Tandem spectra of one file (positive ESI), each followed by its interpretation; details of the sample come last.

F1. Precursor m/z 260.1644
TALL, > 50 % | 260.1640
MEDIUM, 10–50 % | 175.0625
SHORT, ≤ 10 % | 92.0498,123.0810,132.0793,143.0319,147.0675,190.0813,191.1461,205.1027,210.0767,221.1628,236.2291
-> Likely 2-heptyl-3-hydroxy-4(1H)-Quinolone, CCCCCCCc1nc2ccccc2c(O)c1O or a close isomer (C16H21NO2, [M+H]+). Eluted at 510 s.
Assigned peaks: 260.1640: C16H22NO2+ (precursor); 132.0793: C9H10N+; 123.0810: C8H11O+; 92.0498: C6H6N+
Candidates for C16H21NO2 [M+H]+, with the chance of each: 2-heptyl-3-hydroxy-4(1H)-Quinolone, CCCCCCCc1nc2ccccc2c(O)c1O (44%); something else (56%)

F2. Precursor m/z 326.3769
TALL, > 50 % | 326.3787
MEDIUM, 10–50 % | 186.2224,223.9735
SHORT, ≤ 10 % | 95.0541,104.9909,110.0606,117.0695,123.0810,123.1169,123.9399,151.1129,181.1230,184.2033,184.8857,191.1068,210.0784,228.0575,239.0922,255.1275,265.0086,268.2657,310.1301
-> Tentative composition C22H48N+. Eluted at 533 s.

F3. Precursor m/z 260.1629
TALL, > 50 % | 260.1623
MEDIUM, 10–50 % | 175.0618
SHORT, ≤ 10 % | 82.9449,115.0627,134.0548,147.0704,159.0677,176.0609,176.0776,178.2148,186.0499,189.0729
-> Likely formula C16H21NO2 ([M+H]+, ion C16H22NO2+). Eluted at 535 s.
Candidates for C16H21NO2 [M+H]+, with the chance of each: 2-heptyl-3-hydroxy-4(1H)-Quinolone, CCCCCCCc1nc2ccccc2c(O)c1O (23%); something else (77%)

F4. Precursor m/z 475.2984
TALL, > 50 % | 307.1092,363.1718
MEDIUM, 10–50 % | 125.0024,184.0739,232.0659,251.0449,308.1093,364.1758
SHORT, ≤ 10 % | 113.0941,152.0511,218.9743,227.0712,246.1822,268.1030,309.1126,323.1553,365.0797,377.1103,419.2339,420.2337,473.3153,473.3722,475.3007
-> Likely formula C28H43O4P ([M+H]+, ion C28H44O4P+). Eluted at 536 s.
Assigned peaks: 475.3007: C28H44O4P+ (precursor); 419.2339: C24H36O4P+; 363.1718: C20H28O4P+; 307.1092: C16H20O4P+; 251.0449: C12H12O4P+
Candidates for C28H43O4P [M+H]+, with the chance of each: bis(2,4-ditert-butylphenyl) hydrogen phosphate, CC(C)(C)c1ccc(OP(=O)(O)Oc2ccc(C(C)(C)C)cc2C(C)(C)C)c(C(C)(C)C)c1 (30%); bis(2,6-ditert-butylphenyl) hydrogen phosphate, CC(C)(C)c1cccc(C(C)(C)C)c1OP(=O)(O)Oc1c(C(C)(C)C)cccc1C(C)(C)C (7%); CC(C)(C)CC(C)(C)c1ccc(OP(=O)(O)Oc2ccc(C(C)(C)CC(C)(C)C)cc2)cc1 (4%); bis(3,5-ditert-butylphenyl) hydrogen phosphate, CC(C)(C)c1cc(OP(=O)(O)Oc2cc(C(C)(C)C)cc(C(C)(C)C)c2)cc(C(C)(C)C)c1 (3%); something else (56%)

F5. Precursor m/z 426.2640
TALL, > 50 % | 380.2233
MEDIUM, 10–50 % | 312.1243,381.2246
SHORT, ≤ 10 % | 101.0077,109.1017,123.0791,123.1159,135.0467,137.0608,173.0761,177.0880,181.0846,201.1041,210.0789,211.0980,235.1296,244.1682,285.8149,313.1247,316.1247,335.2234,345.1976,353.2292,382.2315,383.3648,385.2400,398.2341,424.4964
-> Tentative composition C26H36NO4+. Eluted at 545 s.
Assigned peaks: 398.2341: C24H32NO4+; 380.2233: C24H30NO3+; 312.1243: C18H18NO4+; 244.1682: C16H22NO+; 181.0846: C10H13O3+; 123.1159: C9H15+; 123.0791: C8H11O+; 109.1017: C8H13+

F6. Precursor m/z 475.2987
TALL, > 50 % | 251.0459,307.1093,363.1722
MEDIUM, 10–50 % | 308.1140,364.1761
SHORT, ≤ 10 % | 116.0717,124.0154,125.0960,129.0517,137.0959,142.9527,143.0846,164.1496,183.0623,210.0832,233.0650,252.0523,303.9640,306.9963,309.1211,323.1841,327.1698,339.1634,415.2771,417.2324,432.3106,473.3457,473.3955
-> Tentatively bis(2,4-ditert-butylphenyl) hydrogen phosphate, CC(C)(C)c1ccc(OP(=O)(O)Oc2ccc(C(C)(C)C)cc2C(C)(C)C)c(C(C)(C)C)c1 (C28H43O4P, [M+H]+). Eluted at 556 s.
Assigned peaks: 363.1722: C20H28O4P+; 327.1698: C17H28O4P+; 307.1093: C16H20O4P+; 251.0459: C12H12O4P+; 143.0846: C11H11+; 142.9527: C4O4P+; 137.0959: C9H13O+; 125.0960: C8H13O+
Candidates for C28H43O4P [M+H]+, with the chance of each: bis(2,4-ditert-butylphenyl) hydrogen phosphate, CC(C)(C)c1ccc(OP(=O)(O)Oc2ccc(C(C)(C)C)cc2C(C)(C)C)c(C(C)(C)C)c1 (67%); something else (33%)

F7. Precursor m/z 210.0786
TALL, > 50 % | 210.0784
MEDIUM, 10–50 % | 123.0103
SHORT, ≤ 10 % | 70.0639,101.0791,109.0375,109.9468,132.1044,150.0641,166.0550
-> Tentatively 3[N-Morpholino]propane sulfonic acid, O=S(=O)(O)CCCN1CCOCC1 (C7H15NO4S, [M+H]+). Eluted at 565 s.

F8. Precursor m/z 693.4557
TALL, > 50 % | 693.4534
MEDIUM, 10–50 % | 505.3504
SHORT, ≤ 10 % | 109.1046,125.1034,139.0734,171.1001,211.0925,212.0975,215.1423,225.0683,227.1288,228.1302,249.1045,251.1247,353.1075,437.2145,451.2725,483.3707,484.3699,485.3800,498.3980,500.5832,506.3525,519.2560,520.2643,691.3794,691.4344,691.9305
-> Tentative composition C37H66NaO10+. Eluted at 582 s.
Assigned peaks: 693.4534: C37H66NaO10+ (precursor); 483.3707: C28H51O6+; 437.2145: C21H34NaO8+; 251.1247: C12H20NaO4+; 227.1288: C12H19O4+; 215.1423: C15H19O+; 211.0925: C9H16NaO4+

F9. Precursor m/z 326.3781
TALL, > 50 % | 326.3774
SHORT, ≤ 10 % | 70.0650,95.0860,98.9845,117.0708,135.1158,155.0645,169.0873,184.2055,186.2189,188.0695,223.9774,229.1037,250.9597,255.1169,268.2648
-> Likely Didecyl-dimethylammonium, CCCCCCCCCC[N+](C)(C)CCCCCCCCCC or a close isomer (C22H48N, [M]+). Eluted at 587 s.

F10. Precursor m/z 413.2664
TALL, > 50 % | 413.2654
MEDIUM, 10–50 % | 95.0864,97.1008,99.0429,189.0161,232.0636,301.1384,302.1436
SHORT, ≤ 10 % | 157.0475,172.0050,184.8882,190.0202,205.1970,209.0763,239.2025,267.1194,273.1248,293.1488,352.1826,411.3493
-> Tentatively Dioctyl Phthalate, CCCCCCCCOC(=O)c1ccccc1C(=O)OCCCCCCCC or a related isomer (C24H38O4, [M+Na]+). Eluted at 590 s.
Assigned peaks: 413.2654: C24H38NaO4+ (precursor); 301.1384: C16H22NaO4+; 209.0763: C9H14NaO4+; 189.0161: C8H6NaO4+; 157.0475: C5H10NaO4+; 99.0429: C5H7O2+; 97.1008: C7H13+; 95.0864: C7H11+
Candidates for C24H38O4 [M+Na]+, with the chance of each: Dioctyl Phthalate, CCCCCCCCOC(=O)c1ccccc1C(=O)OCCCCCCCC (33%); Diisooctyl phthalate, CC(C)CCCCCOC(=O)c1ccccc1C(=O)OCCCCCC(C)C (7%); something else (60%)

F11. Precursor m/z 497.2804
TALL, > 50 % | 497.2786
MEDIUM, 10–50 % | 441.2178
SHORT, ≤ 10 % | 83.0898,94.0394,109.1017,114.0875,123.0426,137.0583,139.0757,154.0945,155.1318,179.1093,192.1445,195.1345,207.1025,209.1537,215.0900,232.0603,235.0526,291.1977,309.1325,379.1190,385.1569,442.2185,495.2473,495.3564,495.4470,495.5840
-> Tentative composition C24H41N4O5S+. This scan alone may not settle the call. Eluted at 613 s.
Assigned peaks: 497.2786: C24H41N4O5S+ (precursor); 441.2178: C20H33N4O5S+; 291.1977: C15H31O3S+; 232.0603: C12H10NO4+; 209.1537: C13H21O2+; 207.1025: C12H15O3+; 195.1345: C7H19N2O4+; 179.1093: C8H19O2S+; 139.0757: C8H11O2+; 109.1017: C8H13+; 94.0394: C4H4N3+
Candidates for C24H40N4O5S [M+H]+, with the chance of each: Cc1c(C)c(S(=O)(=O)NC(N)=NCCCC(N)C(=O)OC(C)(C)C)c(C)c2c1OC(C)(C)CC2 (30%); Cc1c(C)c(S(=O)(=O)NC(N)=NCCCCNC(=O)OC(C)(C)C)c(C)c2c1OC(C)(C)CC2 (4%); something else (66%)

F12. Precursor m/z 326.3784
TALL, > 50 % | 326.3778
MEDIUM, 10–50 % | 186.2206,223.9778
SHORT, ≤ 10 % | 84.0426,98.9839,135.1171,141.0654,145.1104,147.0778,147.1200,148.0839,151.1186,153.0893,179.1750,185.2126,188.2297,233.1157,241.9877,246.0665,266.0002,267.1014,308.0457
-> Tentatively Didecyl-dimethylammonium, CCCCCCCCCC[N+](C)(C)CCCCCCCCCC or a related isomer (C22H48N, [M]+). Eluted at 625 s.

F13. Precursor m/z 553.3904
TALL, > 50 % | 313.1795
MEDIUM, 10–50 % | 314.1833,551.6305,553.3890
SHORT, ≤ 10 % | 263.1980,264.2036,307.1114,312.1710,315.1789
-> Tentative composition C30H58NaO5S+. Eluted at 643 s.
Assigned peaks: 553.3890: C30H58NaO5S+ (precursor); 313.1795: C15H30NaO3S+
Candidates for C30H58O5S [M+Na]+, with the chance of each: Didodecyl 3,3'-sulphinylbispropionate, CCCCCCCCCCCCOC(=O)CC[S+]([O-])CCC(=O)OCCCCCCCCCCCC (37%); something else (63%)

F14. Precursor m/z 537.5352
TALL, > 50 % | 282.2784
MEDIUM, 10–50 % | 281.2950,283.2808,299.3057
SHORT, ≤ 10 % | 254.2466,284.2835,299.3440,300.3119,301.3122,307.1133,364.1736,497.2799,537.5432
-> Tentatively N-[2-(hexadecanoylamino)ethyl]hexadecanamide, CCCCCCCCCCCCCCCC(=O)NCCNC(=O)CCCCCCCCCCCCCCC or a related isomer (C34H68N2O2, [M+H]+). Eluted at 643 s.
Assigned peaks: 299.3057: C18H39N2O+; 282.2784: C18H36NO+; 281.2950: C18H37N2+; 254.2466: C16H32NO+
Candidates for C34H68N2O2 [M+H]+, with the chance of each: N-[2-(hexadecanoylamino)ethyl]hexadecanamide, CCCCCCCCCCCCCCCC(=O)NCCNC(=O)CCCCCCCCCCCCCCC (66%); something else (34%)

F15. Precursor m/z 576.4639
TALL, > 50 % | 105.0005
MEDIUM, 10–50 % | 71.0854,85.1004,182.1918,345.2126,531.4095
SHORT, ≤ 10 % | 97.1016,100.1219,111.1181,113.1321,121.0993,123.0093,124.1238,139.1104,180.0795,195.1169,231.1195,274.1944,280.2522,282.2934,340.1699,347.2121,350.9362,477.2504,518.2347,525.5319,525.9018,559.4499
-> Tentative composition C32H66NO5S+. Eluted at 647 s.
Assigned peaks: 531.4095: C30H59O5S+; 231.1195: C15H19S+; 195.1169: C15H15+; 139.1104: C9H15O+; 113.1321: C8H17+; 105.0005: C3H5O2S+; 97.1016: C7H13+; 85.1004: C6H13+; 71.0854: C5H11+
Candidates for C32H62O5S [M+NH4]+, with the chance of each: dibutyl 2-(1-octadecoxyethylsulfanyl)butanedioate, CCCCCCCCCCCCCCCCCCOC(C)SC(CC(=O)OCCCC)C(=O)OCCCC (16%); something else (84%)

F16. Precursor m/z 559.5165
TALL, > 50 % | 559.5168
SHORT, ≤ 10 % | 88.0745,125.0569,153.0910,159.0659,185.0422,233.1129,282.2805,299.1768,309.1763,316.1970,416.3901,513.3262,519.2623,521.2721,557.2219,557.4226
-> Ion formula C34H68N2NaO2+; adduct and structure open. Another ion of the same compound would help confirm this. Eluted at 651 s.

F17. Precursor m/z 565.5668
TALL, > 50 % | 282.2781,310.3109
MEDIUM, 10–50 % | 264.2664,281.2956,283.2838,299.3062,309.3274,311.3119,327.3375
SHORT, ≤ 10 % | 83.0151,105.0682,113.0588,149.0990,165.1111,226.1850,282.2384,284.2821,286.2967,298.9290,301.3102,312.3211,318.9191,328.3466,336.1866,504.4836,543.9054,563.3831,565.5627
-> Likely N-[2-(hexadecanoylamino)ethyl]octadecanamide, CCCCCCCCCCCCCCCCCC(=O)NCCNC(=O)CCCCCCCCCCCCCCC or a close isomer (C36H72N2O2, [M+H]+). Eluted at 653 s.
Assigned peaks: 565.5627: C36H73N2O2+ (precursor); 327.3375: C20H43N2O+; 310.3109: C20H40NO+; 309.3274: C20H41N2+; 299.3062: C18H39N2O+; 282.2781: C18H36NO+; 281.2956: C18H37N2+; 264.2664: C18H34N+
Candidates for C36H72N2O2 [M+H]+, with the chance of each: N-[2-(hexadecanoylamino)ethyl]octadecanamide, CCCCCCCCCCCCCCCCCC(=O)NCCNC(=O)CCCCCCCCCCCCCCC (71%); something else (29%)

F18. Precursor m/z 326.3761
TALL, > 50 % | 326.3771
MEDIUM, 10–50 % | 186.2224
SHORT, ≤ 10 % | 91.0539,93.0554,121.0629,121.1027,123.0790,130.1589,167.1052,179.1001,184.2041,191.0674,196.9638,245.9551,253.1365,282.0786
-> Tentatively Didecyl-dimethylammonium, CCCCCCCCCC[N+](C)(C)CCCCCCCCCC or a related isomer (C22H48N, [M]+). Likely class: Organonitrogen compounds. Eluted at 664 s.
Assigned peaks: 326.3771: C22H48N+ (precursor); 186.2224: C12H28N+; 184.2041: C12H26N+; 130.1589: C8H20N+
Candidates for C22H48N [M]+, with the chance of each: Didecyl-dimethylammonium, CCCCCCCCCC[N+](C)(C)CCCCCCCCCC (33%); something else (67%)

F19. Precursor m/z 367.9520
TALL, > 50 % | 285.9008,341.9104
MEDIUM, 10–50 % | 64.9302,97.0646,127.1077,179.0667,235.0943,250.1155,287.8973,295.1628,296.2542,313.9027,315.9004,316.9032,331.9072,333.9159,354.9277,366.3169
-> Likely inorganic or metal-containing ion. This scan alone may not settle the call. Eluted at 672 s.

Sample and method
MS platform: impact
Run details: run type: medium control; medium: SCFM2 artificial sputum medium; time: 72 h; setting: static 24-well plate, 37 C
Data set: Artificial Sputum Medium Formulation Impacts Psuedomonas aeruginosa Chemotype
